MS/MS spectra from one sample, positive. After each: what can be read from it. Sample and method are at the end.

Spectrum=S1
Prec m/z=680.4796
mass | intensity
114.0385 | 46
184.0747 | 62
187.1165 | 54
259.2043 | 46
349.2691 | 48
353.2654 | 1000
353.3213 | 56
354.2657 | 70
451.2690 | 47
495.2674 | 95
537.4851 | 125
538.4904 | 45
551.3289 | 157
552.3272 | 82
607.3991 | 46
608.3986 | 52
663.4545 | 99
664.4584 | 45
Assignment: Best ion formula, uncertain: C42H67NO4P+. A better scan would help confirm this. It comes off at 8.4 min.

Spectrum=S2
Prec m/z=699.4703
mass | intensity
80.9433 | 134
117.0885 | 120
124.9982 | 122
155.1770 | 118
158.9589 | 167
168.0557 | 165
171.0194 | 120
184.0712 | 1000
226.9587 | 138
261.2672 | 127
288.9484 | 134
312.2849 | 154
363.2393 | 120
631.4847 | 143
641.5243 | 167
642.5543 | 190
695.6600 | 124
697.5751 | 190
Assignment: Best ion formula, uncertain: C37H68N2O8P+. It comes off at 11.7 min.

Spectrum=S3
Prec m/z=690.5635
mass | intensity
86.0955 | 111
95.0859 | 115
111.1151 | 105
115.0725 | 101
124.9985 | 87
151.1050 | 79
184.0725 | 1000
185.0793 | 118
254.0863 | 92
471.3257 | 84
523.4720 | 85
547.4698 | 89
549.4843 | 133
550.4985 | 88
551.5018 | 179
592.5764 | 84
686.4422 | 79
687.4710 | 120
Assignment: Small ions: 111.1151 C8H15+, 95.0859 C7H11+, 86.0955 C5H12N+. It comes off at 8.8 min.

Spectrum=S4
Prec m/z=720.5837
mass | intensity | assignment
81.0653 | 46 | 
120.9633 | 50 | 
125.0029 | 46 | 
184.0717 | 1000 | 
185.0740 | 70 | 
239.2361 | 74 | C16H31O+
309.2951 | 47 | 
318.1702 | 51 | 
542.4890 | 107 | 
568.3194 | 63 | 
576.4990 | 91 | 
577.5137 | 329 | 
578.5231 | 121 | C33H73NO4P+
579.5234 | 96 | 
579.6590 | 51 | 
605.5449 | 132 | 
666.4882 | 73 | 
720.5890 | 58 | precursor
Assignment: Tentatively the lipid PC O-32:0 (C40H82NO7P, [M+H]+). A better scan would help confirm this. It comes off at 10.0 min.

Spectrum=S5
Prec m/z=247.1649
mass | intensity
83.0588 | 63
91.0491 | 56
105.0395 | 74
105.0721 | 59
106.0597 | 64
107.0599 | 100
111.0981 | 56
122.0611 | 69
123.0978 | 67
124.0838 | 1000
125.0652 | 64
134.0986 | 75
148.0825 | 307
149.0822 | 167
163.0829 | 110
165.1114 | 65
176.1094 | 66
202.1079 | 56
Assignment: Best ion formula, uncertain: C12H19N6+. A better scan would help confirm this. Much of the strong signal is not assigned to this ion. It comes off at 13.2 min.

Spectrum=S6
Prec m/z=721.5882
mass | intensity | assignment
90.8993 | 43 | 
104.1131 | 41 | 
184.0715 | 1000 | 
185.0755 | 73 | 
187.1269 | 45 | 
188.0881 | 41 | 
264.2624 | 50 | 
308.2876 | 51 | 
338.2891 | 45 | 
541.7386 | 40 | 
542.4863 | 69 | 
552.3299 | 42 | 
576.5051 | 44 | 
577.5161 | 225 | 
578.5216 | 171 | C33H73NO4P+
581.5122 | 58 | 
605.5573 | 58 | 
666.4825 | 44 | 
Assignment: Best ion formula, uncertain: C39H82N2O7P+. It comes off at 8.7 min.

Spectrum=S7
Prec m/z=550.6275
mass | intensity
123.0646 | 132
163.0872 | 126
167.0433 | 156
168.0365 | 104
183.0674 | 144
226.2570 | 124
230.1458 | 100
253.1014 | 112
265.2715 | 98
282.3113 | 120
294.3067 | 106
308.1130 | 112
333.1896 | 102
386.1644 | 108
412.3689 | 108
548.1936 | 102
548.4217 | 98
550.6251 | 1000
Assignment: Best ion formula, uncertain: C38H80N+. A better scan would help confirm this. Much of the strong signal is not assigned to this ion. It comes off at 9.6 min.

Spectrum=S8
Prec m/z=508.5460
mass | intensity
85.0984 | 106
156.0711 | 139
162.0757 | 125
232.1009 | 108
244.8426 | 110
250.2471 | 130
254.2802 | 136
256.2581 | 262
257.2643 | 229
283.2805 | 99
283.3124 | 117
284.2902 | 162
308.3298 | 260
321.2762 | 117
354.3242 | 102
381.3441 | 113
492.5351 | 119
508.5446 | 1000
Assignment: Best ion formula, uncertain: C34H70NO+. A better scan would help confirm this. It comes off at 11.3 min.

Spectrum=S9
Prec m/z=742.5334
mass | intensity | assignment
83.0823 | 121 | 
97.1027 | 143 | 
101.0701 | 141 | 
164.0057 | 218 | 
184.0710 | 1000 | 
186.0814 | 140 | 
247.2363 | 123 | 
306.2700 | 123 | 
339.2885 | 125 | C21H39O3+
577.5234 | 153 | 
599.5009 | 127 | C39H67O4+
600.5106 | 155 | C35H71NO4P+
600.6174 | 125 | 
601.5152 | 428 | C39H69O4+
602.5248 | 238 | C35H73NO4P+
603.5284 | 246 | 
604.5359 | 130 | 
605.5506 | 454 | C39H73O4+
Assignment: Best ion formula, uncertain: C41H77NO8P+. It comes off at 8.7 min.

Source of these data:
Source given for the study: Homo sapiens
MS platform: maXis
Study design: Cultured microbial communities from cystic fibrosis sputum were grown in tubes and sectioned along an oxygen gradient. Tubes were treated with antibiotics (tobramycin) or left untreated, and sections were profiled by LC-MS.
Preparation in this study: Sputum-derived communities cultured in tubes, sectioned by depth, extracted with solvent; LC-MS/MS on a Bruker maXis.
Treatment: tobramycin
Material: sputum culture section
Dataset: 3D WinCF Tubes
